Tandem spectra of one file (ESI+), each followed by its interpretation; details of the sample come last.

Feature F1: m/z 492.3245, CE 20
peaks = [(475.2974, 100.0, "C28H44O4P+"), (363.1723, 66.9, "C20H28O4P+"), (419.2346, 51.2, "C24H36O4P+"), (476.3014, 27.3), (364.1753, 16.1), (420.2373, 12.5), (307.1091, 8.9, "C16H20O4P+"), (477.3019, 4.1), (492.3267, 2.8, "C28H47NO4P+ (precursor)"), (421.2379, 2.3)]
Likely bis(2,4-ditert-butylphenyl) hydrogen phosphate, CC(C)(C)c1ccc(OP(=O)(O)Oc2ccc(C(C)(C)C)cc2C(C)(C)C)c(C(C)(C)C)c1 (C28H43O4P, [M+NH4]+). Likely class: Organic phosphoric acids and derivatives. Confidence 0.71. Retention 1.2 min.
Candidates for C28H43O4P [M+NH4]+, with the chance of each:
bis(2,4-ditert-butylphenyl) hydrogen phosphate, CC(C)(C)c1ccc(OP(=O)(O)Oc2ccc(C(C)(C)C)cc2C(C)(C)C)c(C(C)(C)C)c1 71%
something else 29%

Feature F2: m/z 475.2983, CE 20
peaks = [(363.1724, 100.0, "C20H28O4P+"), (419.2338, 66.5, "C24H36O4P+"), (475.3005, 54.6, "C28H44O4P+ (precursor)"), (307.1098, 32.3, "C16H20O4P+"), (364.1718, 21.3)]
Tentatively bis(2,4-ditert-butylphenyl) hydrogen phosphate, CC(C)(C)c1ccc(OP(=O)(O)Oc2ccc(C(C)(C)C)cc2C(C)(C)C)c(C(C)(C)C)c1 (C28H43O4P, [M+H]+). Confidence 0.57. Retention 1.2 min.
Candidates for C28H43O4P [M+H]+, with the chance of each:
bis(2,4-ditert-butylphenyl) hydrogen phosphate, CC(C)(C)c1ccc(OP(=O)(O)Oc2ccc(C(C)(C)C)cc2C(C)(C)C)c(C(C)(C)C)c1 57%
something else 43%

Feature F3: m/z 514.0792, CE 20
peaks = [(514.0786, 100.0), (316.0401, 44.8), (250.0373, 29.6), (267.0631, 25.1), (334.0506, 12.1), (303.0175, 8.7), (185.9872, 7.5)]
Tentative formulas, best first: C20H20NO15+ (score 0.12, explains 100%). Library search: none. Retention 1.5 min.

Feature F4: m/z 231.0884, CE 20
peaks = [(89.0390, 100.0, "C7H5+"), (185.0833, 56.7, "C10H9N4+"), (231.0872, 23.5, "C11H11N4O2+ (precursor)"), (145.0639, 22.7)]
Tentatively Hydralazine pyruvate hydrazone, CC(=NNc1nncc2ccccc12)C(=O)O (C11H10N4O2, [M+H]+). A better scan would help confirm this. Confidence 0.55. Retention 1.5 min.
Candidates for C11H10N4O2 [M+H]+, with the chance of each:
Hydralazine pyruvate hydrazone, CC(=NNc1nncc2ccccc12)C(=O)O 55%
something else 45%

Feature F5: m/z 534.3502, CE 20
peaks = [(401.3402, 100.0), (481.2997, 93.8, "C27H45O5S+"), (463.2842, 72.5, "C27H43O4S+"), (383.3327, 43.5, "C24H47OS+"), (482.3026, 43.5)]
C27H52NO7S+; most likely C27H48O7S as [M+NH4]+. No structure assigned. Likely class: Steroids and steroid derivatives. A better scan would help confirm this. Confidence 0.92. Retention 1.7 min.

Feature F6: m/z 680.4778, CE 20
peaks = [(663.4543, 100.0, "C42H64O4P+"), (664.4584, 44.3), (607.3927, 21.5, "C38H56O4P+"), (665.4612, 14.1), (608.3959, 6.7), (551.3278, 3.8), (666.4586, 3.1), (609.4028, 2.7), (680.4755, 2.7, "C42H67NO4P+ (precursor)")]
Likely Tris(2,4-di-tert-butylphenyl)phosphate, CC(C)(C)c1ccc(OP(=O)(Oc2ccc(C(C)(C)C)cc2C(C)(C)C)Oc2ccc(C(C)(C)C)cc2C(C)(C)C)c(C(C)(C)C)c1 (C42H63O4P, [M+NH4]+). This ion alone may not settle the call. Confidence 0.75. Retention 1.7 min.

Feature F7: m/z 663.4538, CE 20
peaks = [(663.4530, 100.0, "C42H64O4P+ (precursor)"), (607.3864, 56.5, "C38H56O4P+"), (551.3306, 27.0, "C34H48O4P+"), (608.3879, 19.5)]
Likely Tris(2,4-di-tert-butylphenyl)phosphate, CC(C)(C)c1ccc(OP(=O)(Oc2ccc(C(C)(C)C)cc2C(C)(C)C)Oc2ccc(C(C)(C)C)cc2C(C)(C)C)c(C(C)(C)C)c1 (C42H63O4P, [M+H]+). Likely class: Organic phosphoric acids and derivatives. Confidence 0.86. Retention 1.7 min.
Candidates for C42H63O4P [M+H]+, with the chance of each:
Tris(2,4-di-tert-butylphenyl)phosphate, CC(C)(C)c1ccc(OP(=O)(Oc2ccc(C(C)(C)C)cc2C(C)(C)C)Oc2ccc(C(C)(C)C)cc2C(C)(C)C)c(C(C)(C)C)c1 86%
something else 14%

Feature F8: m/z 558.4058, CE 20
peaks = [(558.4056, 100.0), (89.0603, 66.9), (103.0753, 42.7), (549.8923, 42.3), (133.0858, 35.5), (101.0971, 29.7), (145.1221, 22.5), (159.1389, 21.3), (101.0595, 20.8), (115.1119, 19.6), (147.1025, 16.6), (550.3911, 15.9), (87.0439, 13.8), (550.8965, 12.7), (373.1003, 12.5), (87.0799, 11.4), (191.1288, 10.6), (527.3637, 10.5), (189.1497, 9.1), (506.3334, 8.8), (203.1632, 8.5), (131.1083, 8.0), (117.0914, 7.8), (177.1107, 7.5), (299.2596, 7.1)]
Likely multiply charged ion. This ion alone may not settle the call. Confidence 0.90. Retention 1.8 min.

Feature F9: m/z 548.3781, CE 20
peaks = [(513.3427, 100.0, "C28H49O8+"), (531.3539, 68.1, "C28H51O9+"), (257.1746, 40.4, "C14H25O4+"), (427.2694, 35.4), (514.3461, 27.0), (343.2474, 21.9, "C19H35O5+"), (532.3568, 19.8), (89.0596, 18.8, "C4H9O2+"), (548.3818, 16.9, "C28H54NO9+ (precursor)"), (171.1016, 13.6, "C9H15O3+"), (542.8856, 9.8), (133.0866, 9.8, "C6H13O3+"), (101.0965, 9.7, "C6H13O+"), (145.1233, 9.0, "C8H17O2+"), (428.2722, 8.8), (103.0754, 8.2, "C5H11O2+"), (258.1773, 6.8), (515.3483, 5.9), (159.1389, 5.5, "C9H19O2+"), (147.1026, 5.3, "C7H15O3+"), (189.1129, 5.2, "C9H17O4+"), (543.3829, 4.8), (115.1118, 4.6, "C7H15O+"), (117.0917, 4.5, "C6H13O2+"), (533.3626, 4.5), (87.0438, 4.3, "C4H7O2+"), (541.8929, 4.0), (87.0806, 4.0)]
Ion formula probably C28H54NO9+. Confidence 0.68. Retention 1.8 min.

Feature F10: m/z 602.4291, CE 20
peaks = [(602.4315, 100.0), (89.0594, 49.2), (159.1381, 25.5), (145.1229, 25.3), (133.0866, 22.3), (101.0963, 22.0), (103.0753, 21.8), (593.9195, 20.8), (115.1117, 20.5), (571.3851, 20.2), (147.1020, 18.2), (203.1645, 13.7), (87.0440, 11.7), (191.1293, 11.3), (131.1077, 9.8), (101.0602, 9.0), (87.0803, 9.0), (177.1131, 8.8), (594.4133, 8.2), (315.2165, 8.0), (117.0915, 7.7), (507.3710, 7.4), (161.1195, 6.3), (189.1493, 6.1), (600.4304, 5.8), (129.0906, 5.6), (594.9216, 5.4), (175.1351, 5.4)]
Likely multiply charged ion. This ion alone may not settle the call. Confidence 0.90. Retention 1.8 min.

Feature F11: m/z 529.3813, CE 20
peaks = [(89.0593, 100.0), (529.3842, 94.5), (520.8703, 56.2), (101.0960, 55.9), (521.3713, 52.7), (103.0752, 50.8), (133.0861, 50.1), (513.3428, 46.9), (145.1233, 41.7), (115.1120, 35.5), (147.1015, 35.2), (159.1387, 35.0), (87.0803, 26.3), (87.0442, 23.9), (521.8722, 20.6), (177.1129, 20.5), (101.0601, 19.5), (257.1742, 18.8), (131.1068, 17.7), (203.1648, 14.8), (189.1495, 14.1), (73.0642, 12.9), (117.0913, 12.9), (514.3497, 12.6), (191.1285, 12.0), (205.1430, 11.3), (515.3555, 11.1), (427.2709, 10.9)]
Likely multiply charged ion. This ion alone may not settle the call. Confidence 0.90. Retention 1.8 min.

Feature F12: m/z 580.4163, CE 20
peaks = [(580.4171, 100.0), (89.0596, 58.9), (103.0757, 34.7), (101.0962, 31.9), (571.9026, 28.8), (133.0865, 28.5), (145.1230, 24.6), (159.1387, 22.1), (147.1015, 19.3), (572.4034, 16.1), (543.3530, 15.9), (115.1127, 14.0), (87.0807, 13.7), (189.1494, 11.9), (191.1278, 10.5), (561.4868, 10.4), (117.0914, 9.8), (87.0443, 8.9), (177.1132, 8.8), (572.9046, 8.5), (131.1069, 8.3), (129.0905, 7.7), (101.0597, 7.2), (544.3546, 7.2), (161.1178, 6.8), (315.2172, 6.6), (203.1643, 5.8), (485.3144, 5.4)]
Likely multiply charged ion. This ion alone may not settle the call. Confidence 0.90. Retention 1.8 min.

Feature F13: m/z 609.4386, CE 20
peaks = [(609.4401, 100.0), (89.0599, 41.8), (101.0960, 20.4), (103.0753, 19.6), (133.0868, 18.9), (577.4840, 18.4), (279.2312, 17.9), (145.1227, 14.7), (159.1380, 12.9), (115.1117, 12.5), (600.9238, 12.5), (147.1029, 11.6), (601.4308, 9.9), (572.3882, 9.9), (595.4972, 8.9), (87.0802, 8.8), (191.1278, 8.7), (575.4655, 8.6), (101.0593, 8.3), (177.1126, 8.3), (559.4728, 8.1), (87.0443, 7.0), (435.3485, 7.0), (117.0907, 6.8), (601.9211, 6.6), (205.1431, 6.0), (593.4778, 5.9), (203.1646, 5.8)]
Likely multiply charged ion. This ion alone may not settle the call. Confidence 0.90. Retention 1.8 min.

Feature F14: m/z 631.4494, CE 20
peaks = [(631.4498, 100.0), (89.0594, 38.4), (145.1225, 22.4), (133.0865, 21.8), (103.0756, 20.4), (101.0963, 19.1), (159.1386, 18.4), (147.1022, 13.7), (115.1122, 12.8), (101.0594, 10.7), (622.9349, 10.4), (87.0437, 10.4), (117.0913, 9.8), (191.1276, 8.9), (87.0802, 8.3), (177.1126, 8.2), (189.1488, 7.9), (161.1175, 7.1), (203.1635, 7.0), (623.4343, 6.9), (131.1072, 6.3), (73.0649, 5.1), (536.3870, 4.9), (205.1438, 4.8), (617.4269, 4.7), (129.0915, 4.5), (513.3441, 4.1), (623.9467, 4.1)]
Likely multiply charged ion. This ion alone may not settle the call. Confidence 0.90. Retention 1.9 min.

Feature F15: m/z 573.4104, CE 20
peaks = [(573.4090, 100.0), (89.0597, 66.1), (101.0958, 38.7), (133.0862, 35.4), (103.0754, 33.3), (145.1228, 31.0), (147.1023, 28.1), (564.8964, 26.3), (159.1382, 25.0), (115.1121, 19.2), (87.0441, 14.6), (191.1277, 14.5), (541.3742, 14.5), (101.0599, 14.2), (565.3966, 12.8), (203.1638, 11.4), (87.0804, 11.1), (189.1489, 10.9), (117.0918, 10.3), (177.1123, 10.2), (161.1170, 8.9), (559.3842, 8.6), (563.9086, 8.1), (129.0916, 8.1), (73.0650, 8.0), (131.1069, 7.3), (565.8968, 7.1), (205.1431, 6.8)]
Likely multiply charged ion. This ion alone may not settle the call. Confidence 0.90. Retention 1.9 min.

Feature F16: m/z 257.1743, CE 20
peaks = [(69.0698, 100.0, "C5H9+"), (121.0655, 73.3, "C8H9O+"), (257.1739, 63.9, "C14H25O4+ (precursor)"), (97.1013, 42.4, "C7H13+"), (125.0966, 42.3, "C8H13O+"), (83.0857, 33.0, "C6H11+"), (171.1010, 32.5, "C9H15O3+"), (81.0695, 31.9, "C6H9+"), (93.0697, 29.2, "C7H9+"), (107.0864, 25.0, "C8H11+")]
C14H25O4+; most likely C14H24O4 as [M+H]+. No structure assigned. Confidence 0.79. Retention 2.1 min.
Candidates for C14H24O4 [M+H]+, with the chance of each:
1,7-dioxacyclohexadecane-8,16-dione, O=C1CCCCCCCC(=O)OCCCCCO1 28%
3,3-dimethyl-1,5-dioxacyclotetradecane-6,14-dione, CC1(C)COC(=O)CCCCCCCC(=O)OC1 24%
something else 48%

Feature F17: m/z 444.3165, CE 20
peaks = [(89.0596, 100.0, "C4H9O2+"), (427.2914, 69.1, "C20H43O9+"), (444.3179, 59.9, "C20H46NO9+ (precursor)"), (103.0752, 58.2, "C5H11O2+"), (133.0862, 48.2, "C6H13O3+"), (147.1021, 31.0, "C7H15O3+"), (257.1751, 19.8), (101.0598, 18.3, "C5H9O2+"), (87.0438, 17.6, "C4H7O2+"), (428.2946, 16.1), (117.0909, 13.1, "C6H13O2+"), (411.2383, 11.7), (161.1181, 11.6, "C8H17O3+"), (101.0960, 10.2, "C6H13O+"), (429.2447, 9.8), (191.1279, 9.5, "C9H19O4+"), (442.2972, 9.3), (425.3088, 9.2), (442.3401, 9.2), (177.1118, 9.0, "C8H17O4+"), (205.1423, 6.7, "C10H21O4+"), (155.1067, 5.9, "C9H15O2+"), (235.1543, 5.6, "C11H23O5+"), (411.2759, 5.5), (249.1705, 5.5), (429.2883, 5.4), (173.1174, 5.2, "C9H17O3+"), (87.0809, 5.1, "C5H11O+")]
C20H46NO9+; most likely C20H42O9 as [M+NH4]+. No structure assigned. Likely class: Organooxygen compounds. Confidence 0.88. Retention 2.1 min.

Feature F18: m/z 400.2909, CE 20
peaks = [(383.2638, 100.0, "C18H39O8+"), (89.0598, 86.1, "C4H9O2+"), (103.0755, 62.5, "C5H11O2+"), (147.1021, 35.6, "C7H15O3+"), (133.0862, 31.8, "C6H13O3+"), (400.2910, 20.6, "C18H42NO8+ (precursor)"), (384.2679, 17.3), (101.0597, 17.3, "C5H9O2+"), (117.0910, 13.1, "C6H13O2+"), (161.1184, 12.0, "C8H17O3+"), (191.1278, 11.6, "C9H19O4+"), (205.1424, 11.3, "C10H21O4+"), (87.0442, 9.4, "C4H7O2+"), (381.2866, 5.9), (90.0624, 5.8), (249.1702, 5.7), (325.2232, 5.5, "C15H33O7+"), (73.0642, 5.4, "C4H9O+"), (101.0960, 4.8, "C6H13O+"), (115.0760, 4.4, "C6H11O2+"), (398.2752, 4.0)]
C18H42NO8+; most likely C18H38O8 as [M+NH4]+. No structure assigned. Likely class: Organooxygen compounds. Confidence 0.84. Retention 2.1 min.

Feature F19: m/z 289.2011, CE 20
peaks = [(257.1746, 100.0, "C14H25O4+"), (171.1020, 62.0, "C9H15O3+"), (125.0965, 61.0, "C8H13O+"), (97.1010, 55.6, "C7H13+"), (189.1126, 35.3, "C9H17O4+"), (69.0698, 31.4, "C5H9+"), (83.0855, 18.4, "C6H11+"), (107.0861, 14.2, "C8H11+"), (275.1848, 9.9, "C14H27O5+"), (271.1896, 8.2, "C15H27O4+"), (81.0698, 7.0, "C6H9+"), (139.1118, 6.2, "C9H15O+"), (185.1170, 5.6, "C10H17O3+"), (93.0699, 5.3, "C7H9+"), (121.1017, 4.7, "C9H13+"), (67.0543, 4.6, "C5H7+"), (135.0811, 4.3, "C9H11O+"), (153.0912, 4.2, "C9H13O2+"), (79.0538, 4.1, "C6H7+"), (69.0332, 3.9), (123.0808, 3.9), (143.1067, 3.9), (239.1649, 3.4), (83.0489, 3.4), (95.0848, 3.0), (203.1285, 3.0), (151.0756, 2.6), (221.1525, 2.6)]
C15H29O5+; most likely C15H28O5 as [M+H]+. No structure assigned. Confidence 0.88. Retention 2.2 min.
Candidates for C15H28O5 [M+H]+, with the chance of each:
neopentyl glycol sebacate, CC(C)(CO)COC(=O)CCCCCCCCC(=O)O 8%
9-(6-hydroxyhexoxy)-9-oxononanoic acid, O=C(O)CCCCCCCC(=O)OCCCCCCO 8%
something else 84%

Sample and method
Organism: Homo sapiens
Instrument: Bruker Impact II QqTOF
Sample metadata: method: HILIC; SeQuant ZIC-pHILIC Column; Bruker Impact II QqTOF; clinical group: decompensated NAFLD-related cirrhosis; material: serum; chromatography: HILIC; SeQuant ZIC-pHILIC Column
Title: Cirrhosis-related metabolomics study
